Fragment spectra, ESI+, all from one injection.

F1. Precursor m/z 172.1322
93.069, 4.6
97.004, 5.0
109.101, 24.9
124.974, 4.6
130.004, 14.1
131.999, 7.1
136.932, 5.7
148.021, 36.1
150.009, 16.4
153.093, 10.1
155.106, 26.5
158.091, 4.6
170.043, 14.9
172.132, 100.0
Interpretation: Ion formula probably C9H18NO2+. Eluted at 122 s.

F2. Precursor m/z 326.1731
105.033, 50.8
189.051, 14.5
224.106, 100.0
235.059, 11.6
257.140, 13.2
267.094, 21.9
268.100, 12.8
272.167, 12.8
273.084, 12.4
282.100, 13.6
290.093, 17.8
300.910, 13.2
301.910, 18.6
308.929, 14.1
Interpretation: Ion formula probably C20H24NO3+. A better scan would help confirm this. Much of the strong signal is not assigned to this ion. Eluted at 376 s.

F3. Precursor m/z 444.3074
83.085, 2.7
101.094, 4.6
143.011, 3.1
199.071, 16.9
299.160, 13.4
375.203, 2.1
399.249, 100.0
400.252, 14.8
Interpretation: Losses from the precursor: C2H7N to 399.249. Ranked ion formulas (unconfirmed): C22H42N3O6+ (score 0.11, explains 68%). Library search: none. Eluted at 452 s.

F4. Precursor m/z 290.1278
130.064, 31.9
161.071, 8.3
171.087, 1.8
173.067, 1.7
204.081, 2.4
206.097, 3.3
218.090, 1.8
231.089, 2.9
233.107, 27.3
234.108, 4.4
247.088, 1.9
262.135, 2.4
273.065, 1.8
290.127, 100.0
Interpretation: C18H16N3O+; most likely C18H15N3O as [M+H]+. No structure assigned. Eluted at 224 s.
Assigned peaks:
  130.064 C9H8N+
  161.071 C9H9N2O+
  204.081 C15H10N+
  206.097 C15H12N+
  231.089 C16H11N2+
  233.107 C16H13N2+
  290.127 precursor

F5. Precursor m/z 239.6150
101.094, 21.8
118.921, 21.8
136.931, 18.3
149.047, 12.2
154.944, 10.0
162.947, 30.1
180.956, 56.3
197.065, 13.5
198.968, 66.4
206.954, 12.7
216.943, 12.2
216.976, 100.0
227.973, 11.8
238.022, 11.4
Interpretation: Likely inorganic or metal-containing ion. Eluted at 453 s.

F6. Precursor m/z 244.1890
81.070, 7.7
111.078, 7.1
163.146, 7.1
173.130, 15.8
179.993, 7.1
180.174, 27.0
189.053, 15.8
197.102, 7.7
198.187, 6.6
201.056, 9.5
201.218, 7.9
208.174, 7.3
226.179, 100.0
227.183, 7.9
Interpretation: C13H26NO3+; most likely C13H25NO3 as [M+H]+. No structure assigned. Eluted at 255 s.
Assigned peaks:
  81.070 C6H9+
  163.146 C12H19+
  173.130 C13H17+
  180.174 C12H22N+
  226.179 C13H24NO2+
Chance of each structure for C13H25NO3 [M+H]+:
  43% N-Undecanoylglycine, CCCCCCCCCCC(=O)NCC(=O)O
  57% not listed

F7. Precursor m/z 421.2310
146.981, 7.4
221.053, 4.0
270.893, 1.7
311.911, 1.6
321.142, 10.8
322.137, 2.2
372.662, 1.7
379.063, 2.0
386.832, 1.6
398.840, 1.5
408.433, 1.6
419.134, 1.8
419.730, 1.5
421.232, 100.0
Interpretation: Tentatively Tri(butoxyethyl)phosphate, CCCCOCCOP(=O)(OCCOCCCC)OCCOCCCC (C18H39O7P, [M+Na]+). Eluted at 450 s.

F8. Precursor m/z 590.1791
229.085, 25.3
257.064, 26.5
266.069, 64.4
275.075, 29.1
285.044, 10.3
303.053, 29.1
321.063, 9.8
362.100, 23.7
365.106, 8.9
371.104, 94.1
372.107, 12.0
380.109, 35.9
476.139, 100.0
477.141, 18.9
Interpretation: Losses from the precursor: C12H20O10 to 266.069. Ranked ion formulas (unconfirmed): C35H28NO8+ (score 0.08, explains 97%). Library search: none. Eluted at 324 s.

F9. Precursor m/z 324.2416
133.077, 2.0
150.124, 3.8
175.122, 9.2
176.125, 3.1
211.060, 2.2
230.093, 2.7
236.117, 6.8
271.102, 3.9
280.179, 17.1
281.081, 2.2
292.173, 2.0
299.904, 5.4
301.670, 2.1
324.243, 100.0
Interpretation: [M+H]+ of C21H29N3, probably 4-[4-(diethylamino)benzenecarboximidoyl]-N,N-diethylaniline, CCN(CC)c1ccc(C(=N)c2ccc(N(CC)CC)cc2)cc1. Eluted at 338 s.

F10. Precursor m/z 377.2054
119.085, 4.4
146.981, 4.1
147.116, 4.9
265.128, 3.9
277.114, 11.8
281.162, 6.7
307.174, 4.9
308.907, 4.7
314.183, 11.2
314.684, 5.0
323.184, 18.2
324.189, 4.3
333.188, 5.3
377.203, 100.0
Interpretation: Small ions: 147.116 C11H15+, 119.085 C9H11+. Formula: undetermined. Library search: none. Eluted at 440 s.

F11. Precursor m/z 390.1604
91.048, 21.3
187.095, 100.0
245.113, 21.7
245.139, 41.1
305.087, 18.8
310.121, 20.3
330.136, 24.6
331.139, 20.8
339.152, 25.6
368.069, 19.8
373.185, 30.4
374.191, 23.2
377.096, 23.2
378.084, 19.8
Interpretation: Losses from the precursor: C2H4O2 to 330.136. Formula: undetermined. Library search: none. Eluted at 225 s.

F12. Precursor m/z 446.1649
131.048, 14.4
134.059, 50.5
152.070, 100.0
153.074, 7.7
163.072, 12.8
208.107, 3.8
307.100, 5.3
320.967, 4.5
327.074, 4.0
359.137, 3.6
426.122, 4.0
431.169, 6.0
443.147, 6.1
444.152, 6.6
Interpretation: Ion formula probably C19H28NO11+. Eluted at 128 s.
Assigned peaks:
  131.048 C9H7O+
  134.059 C8H8NO+
  152.070 C8H10NO2+
  307.100 C12H19O9+

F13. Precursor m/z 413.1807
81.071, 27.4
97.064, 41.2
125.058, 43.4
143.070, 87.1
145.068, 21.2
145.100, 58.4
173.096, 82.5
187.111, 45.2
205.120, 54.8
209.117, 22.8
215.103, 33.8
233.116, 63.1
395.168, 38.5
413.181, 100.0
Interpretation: Ion formula probably C20H29O9+. Eluted at 208 s.
Assigned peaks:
  97.064 C6H9O+
  125.058 C7H9O2+
  143.070 C7H11O3+
  145.100 C11H13+
  173.096 C12H13O+
  187.111 C13H15O+
  205.120 C13H17O2+
  209.117 C12H17O3+
  233.116 C14H17O3+
  395.168 C20H27O8+
  413.181 precursor

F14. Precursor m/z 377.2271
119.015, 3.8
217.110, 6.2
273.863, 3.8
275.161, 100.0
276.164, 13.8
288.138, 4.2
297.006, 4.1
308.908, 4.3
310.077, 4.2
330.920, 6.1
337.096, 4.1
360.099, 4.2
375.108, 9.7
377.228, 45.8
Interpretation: Ion formula probably C20H34NaO5+. A better scan would help confirm this. Eluted at 309 s.

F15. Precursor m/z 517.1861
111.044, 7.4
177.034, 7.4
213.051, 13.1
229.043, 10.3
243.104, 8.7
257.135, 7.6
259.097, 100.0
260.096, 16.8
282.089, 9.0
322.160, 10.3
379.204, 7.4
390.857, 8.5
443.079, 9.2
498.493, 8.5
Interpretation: Ion formula probably C30H29O8+. Eluted at 348 s.
Assigned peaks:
  111.044 C6H7O2+
  259.097 C15H15O4+

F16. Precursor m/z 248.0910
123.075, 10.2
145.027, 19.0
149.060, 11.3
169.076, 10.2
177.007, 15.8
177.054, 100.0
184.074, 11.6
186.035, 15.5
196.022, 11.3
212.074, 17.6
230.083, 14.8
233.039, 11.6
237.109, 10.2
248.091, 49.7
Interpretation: Ion formula probably C13H14NO4+. Eluted at 88 s.
Assigned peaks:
  145.027 C9H5O2+
  149.060 C9H9O2+
  177.054 C10H9O3+
  184.074 C12H10NO+
  248.091 precursor

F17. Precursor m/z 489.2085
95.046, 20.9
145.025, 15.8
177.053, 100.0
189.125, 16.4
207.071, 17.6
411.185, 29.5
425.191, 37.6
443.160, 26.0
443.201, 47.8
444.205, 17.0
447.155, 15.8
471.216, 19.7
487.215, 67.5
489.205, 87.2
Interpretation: Ion formula probably C26H33O9+. A better scan would help confirm this. Eluted at 132 s.

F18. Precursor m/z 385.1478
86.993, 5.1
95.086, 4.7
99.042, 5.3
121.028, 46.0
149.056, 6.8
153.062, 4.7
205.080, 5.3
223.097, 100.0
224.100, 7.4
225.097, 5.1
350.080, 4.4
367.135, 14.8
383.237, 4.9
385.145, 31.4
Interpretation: Ion formula probably C18H25O9+. Eluted at 151 s.

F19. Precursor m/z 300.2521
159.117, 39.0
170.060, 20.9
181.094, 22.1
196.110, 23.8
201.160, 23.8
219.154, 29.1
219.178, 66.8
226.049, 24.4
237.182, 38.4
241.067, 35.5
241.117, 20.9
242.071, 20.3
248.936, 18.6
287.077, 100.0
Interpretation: Formula: undetermined. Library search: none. Eluted at 263 s.

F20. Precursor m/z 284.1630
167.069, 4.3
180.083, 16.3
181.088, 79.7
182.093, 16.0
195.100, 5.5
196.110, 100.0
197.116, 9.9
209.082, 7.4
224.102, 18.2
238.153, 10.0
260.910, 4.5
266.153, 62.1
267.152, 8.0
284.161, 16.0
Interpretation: C18H22NO2+; most likely C18H21NO2 as [M+H]+. No structure assigned. A better scan would help confirm this. Eluted at 349 s.
Assigned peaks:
  196.110 C14H14N+
  266.153 C18H20NO+
  284.161 precursor

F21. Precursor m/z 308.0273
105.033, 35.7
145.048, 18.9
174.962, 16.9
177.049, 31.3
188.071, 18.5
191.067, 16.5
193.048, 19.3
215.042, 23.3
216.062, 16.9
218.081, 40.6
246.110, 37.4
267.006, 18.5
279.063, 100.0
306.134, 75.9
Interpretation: Formula: undetermined. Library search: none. Eluted at 99 s.

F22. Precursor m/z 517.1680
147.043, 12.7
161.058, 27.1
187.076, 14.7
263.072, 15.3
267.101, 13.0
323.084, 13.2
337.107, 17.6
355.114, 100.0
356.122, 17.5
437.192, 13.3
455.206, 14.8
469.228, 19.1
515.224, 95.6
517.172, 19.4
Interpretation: Ion formula probably C26H29O11+. A better scan would help confirm this. Eluted at 206 s.

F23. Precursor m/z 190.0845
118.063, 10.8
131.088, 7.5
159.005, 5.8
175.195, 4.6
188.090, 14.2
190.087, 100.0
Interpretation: The ion is C11H12NO2+. A better scan would help confirm this. Eluted at 212 s.

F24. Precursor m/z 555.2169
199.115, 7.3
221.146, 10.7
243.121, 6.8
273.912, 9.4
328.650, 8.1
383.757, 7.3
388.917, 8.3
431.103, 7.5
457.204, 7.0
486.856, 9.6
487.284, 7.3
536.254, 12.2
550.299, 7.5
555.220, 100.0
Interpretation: Ion formula probably C28H36NaO10+. This ion alone may not settle the call. Eluted at 300 s.

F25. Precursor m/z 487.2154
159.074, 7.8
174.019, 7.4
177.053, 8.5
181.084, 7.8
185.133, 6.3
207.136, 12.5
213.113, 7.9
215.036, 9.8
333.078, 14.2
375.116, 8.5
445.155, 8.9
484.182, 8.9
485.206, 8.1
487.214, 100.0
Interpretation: Ion formula probably C21H36NaO11+. This ion alone may not settle the call. Eluted at 126 s.

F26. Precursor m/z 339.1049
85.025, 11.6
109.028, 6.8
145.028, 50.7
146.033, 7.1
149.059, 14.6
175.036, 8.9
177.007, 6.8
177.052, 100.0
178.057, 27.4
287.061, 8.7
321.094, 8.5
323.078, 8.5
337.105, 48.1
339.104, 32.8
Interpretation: Ion formula probably C16H19O8+. A better scan would help confirm this. Eluted at 168 s.
Assigned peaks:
  109.028 C6H5O2+
  145.028 C9H5O2+
  149.059 C9H9O2+
  175.036 C10H7O3+
  177.052 C10H9O3+
  321.094 C16H17O7+
  339.104 precursor
Chance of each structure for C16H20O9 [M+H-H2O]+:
  14% HY-N2723, COc1cc(C=CC(=O)OCC2OC(O)C(O)C(O)C2O)ccc1O
  10% Feruloyl Hexoside, COc1cc(C=CC(=O)OC2OC(CO)C(O)C(O)C2O)ccc1O
  76% not listed

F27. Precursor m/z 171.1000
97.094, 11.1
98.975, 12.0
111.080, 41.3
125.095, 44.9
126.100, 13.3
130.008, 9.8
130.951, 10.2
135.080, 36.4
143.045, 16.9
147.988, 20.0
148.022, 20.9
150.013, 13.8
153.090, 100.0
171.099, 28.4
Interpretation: C9H15O3+; most likely C9H14O3 as [M+H]+. No structure assigned. A better scan would help confirm this. Eluted at 116 s.
Assigned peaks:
  111.080 C7H11O+
  125.095 C8H13O+
  135.080 C9H11O+
  153.090 C9H13O2+
  171.099 precursor

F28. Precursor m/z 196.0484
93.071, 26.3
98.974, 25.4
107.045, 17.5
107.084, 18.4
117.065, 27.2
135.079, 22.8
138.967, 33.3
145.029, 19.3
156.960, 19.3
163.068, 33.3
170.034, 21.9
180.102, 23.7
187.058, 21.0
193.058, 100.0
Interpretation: Formula: undetermined. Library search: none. Eluted at 121 s.

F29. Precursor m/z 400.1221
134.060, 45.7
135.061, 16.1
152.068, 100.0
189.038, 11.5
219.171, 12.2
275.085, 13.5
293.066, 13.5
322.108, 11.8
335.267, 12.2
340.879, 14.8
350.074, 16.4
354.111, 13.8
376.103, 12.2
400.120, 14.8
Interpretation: C17H22NO10+; most likely C17H21NO10 as [M+H]+. No structure assigned. A better scan would help confirm this. Eluted at 175 s.
Assigned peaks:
  134.060 C8H8NO+
  152.068 C8H10NO2+
  189.038 C7H9O6+
  293.066 C14H13O7+
  400.120 precursor
Chance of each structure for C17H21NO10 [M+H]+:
  12% CNc1ccccc1C(=O)OC1OC(COC(=O)CC(=O)O)C(O)C(O)C1O (in silico)
  88% not listed

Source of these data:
Species: Citrus sinensis
Instrument: maXis 4G
Preparation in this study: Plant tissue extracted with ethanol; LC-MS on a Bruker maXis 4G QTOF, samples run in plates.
Material: Roots
Genotype: rootstock: Cleopatra Mandarin
Hlb disease rating: 3.5
Strain: Temple
Data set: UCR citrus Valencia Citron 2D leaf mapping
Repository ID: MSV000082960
